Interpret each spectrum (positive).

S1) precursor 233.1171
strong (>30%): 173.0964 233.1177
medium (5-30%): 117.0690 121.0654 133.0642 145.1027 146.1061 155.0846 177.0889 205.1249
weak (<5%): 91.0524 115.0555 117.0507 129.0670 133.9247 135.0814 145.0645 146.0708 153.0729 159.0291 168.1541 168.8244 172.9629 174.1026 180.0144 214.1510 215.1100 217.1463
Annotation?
Likely formula C14H16O3 ([M+H]+, ion C14H17O3+). This scan alone may not settle the call. Confidence 0.79. Observed at 4.7 min.
Annotated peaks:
117.0690 C9H9+
121.0654 C8H9O+
133.0642 C9H9O+
145.0645 C10H9O+ loss of C4H8O2
155.0846 C12H11+ loss of C2H6O3
173.0964 C12H13O+ loss of C2H4O2
233.1177 C14H17O3+ (precursor)

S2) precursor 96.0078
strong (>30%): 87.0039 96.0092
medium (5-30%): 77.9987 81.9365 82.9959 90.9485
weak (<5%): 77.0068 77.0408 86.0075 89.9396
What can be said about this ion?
Best ion formula, uncertain: C4H2NO2+. May be an in-source fragment. Much of the strong signal is not assigned to this ion. Observed at 15.0 min.

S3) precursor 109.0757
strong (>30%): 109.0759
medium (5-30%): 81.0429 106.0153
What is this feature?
Best ion formula, uncertain: C6H9N2+. May be an in-source fragment. Observed at 14.0 min.

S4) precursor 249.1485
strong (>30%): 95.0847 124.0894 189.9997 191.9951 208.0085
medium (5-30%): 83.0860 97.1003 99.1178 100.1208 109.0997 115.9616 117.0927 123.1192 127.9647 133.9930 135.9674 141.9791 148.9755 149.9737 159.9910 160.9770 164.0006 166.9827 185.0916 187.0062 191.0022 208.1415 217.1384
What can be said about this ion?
Best ion formula, uncertain: C15H21O3+. Much of the strong signal is not assigned to this ion. Observed at 10.4 min.

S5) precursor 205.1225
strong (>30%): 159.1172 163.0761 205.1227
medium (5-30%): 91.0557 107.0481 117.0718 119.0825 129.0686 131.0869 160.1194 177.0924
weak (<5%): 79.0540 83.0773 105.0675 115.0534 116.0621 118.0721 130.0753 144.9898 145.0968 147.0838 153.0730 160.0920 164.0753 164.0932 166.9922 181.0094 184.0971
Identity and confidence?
Tentatively 2-Hydroxyibuprofen, CC(C(=O)O)c1ccc(CC(C)(C)O)cc1 (C13H18O3, [M+H-H2O]+). This spectrum alone may not be enough to confirm it. Confidence 0.58. Observed at 5.7 min.
Candidates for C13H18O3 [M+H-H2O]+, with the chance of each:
2-Hydroxyibuprofen, CC(C(=O)O)c1ccc(CC(C)(C)O)cc1 (0.58)
something else (0.42)
Annotated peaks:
107.0481 C7H7O+ loss of C6H10O
159.1172 C12H15+ loss of CH2O2
163.0761 C10H11O2+ loss of C3H6
205.1227 C13H17O2+ (precursor)

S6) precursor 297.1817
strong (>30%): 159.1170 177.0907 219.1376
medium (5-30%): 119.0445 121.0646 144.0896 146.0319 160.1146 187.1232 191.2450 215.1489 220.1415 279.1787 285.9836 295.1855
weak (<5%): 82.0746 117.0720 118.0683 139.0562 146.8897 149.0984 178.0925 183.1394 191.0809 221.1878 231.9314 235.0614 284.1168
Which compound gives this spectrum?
Small ions: 159.1170 C12H15+, 121.0646 C8H9O+. Candidate ion formulas, none certain: C15H25N2O4+ (score 0.12, explains 61%). Observed at 4.6 min.

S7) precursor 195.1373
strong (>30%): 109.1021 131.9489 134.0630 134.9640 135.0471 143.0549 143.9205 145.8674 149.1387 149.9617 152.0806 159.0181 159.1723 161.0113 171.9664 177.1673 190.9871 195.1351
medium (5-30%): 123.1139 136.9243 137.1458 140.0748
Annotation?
Best ion formula, uncertain: C12H19O2+. May be an in-source fragment. Observed at 5.0 min.

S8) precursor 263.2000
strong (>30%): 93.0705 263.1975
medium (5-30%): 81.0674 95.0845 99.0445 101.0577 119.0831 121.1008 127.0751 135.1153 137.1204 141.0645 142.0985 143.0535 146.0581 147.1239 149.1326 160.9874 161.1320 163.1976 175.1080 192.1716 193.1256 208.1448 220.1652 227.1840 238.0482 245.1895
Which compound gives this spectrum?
Precursor loses H2O to 245.1895. Small ions: 161.1320 C12H17+, 149.1326 C11H17+, 127.0751 C7H11O2+, 121.1008 C9H13+, 99.0445 C5H7O2+. Observed at 4.9 min.

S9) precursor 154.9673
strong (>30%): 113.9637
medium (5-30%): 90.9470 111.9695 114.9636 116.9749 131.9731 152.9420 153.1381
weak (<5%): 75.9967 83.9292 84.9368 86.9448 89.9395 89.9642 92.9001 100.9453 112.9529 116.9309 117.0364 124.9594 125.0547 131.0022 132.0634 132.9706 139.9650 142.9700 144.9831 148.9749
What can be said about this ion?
Likely inorganic or metal-containing ion. Confidence 0.65. Observed at 15.0 min.

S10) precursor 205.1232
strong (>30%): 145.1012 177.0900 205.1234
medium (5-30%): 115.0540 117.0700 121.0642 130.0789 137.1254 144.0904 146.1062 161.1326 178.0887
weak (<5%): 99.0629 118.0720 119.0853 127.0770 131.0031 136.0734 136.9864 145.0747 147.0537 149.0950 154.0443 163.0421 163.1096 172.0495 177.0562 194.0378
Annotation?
Best ion formula, uncertain: C13H17O2+. This scan alone may not settle the call. Confidence 0.60. Observed at 4.7 min.
Annotated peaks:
115.0540 C9H7+ loss of C4H10O2
117.0700 C9H9+ loss of C4H8O2
119.0853 C9H11+ loss of C4H6O2
121.0642 C8H9O+ loss of C5H8O
145.1012 C11H13+ loss of C2H4O2
149.0950 C10H13O+ loss of C3H4O
161.1326 C12H17+ loss of CO2
177.0900 C11H13O2+ loss of C2H4
205.1234 C13H17O2+ (precursor)

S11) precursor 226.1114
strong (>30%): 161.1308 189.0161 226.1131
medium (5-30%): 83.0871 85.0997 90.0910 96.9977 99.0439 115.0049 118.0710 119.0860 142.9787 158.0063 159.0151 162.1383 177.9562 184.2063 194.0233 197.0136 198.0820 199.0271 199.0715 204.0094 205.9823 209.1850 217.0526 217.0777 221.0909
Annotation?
Small ions: 90.0910 C4H12NO+. Observed at 6.3 min.

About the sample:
Sample origin: Homo sapiens
Acquired on: maXis 4G
Preparation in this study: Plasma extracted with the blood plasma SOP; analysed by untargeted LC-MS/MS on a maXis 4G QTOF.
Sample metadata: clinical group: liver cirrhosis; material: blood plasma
Project: Nobel twin study blood plasma
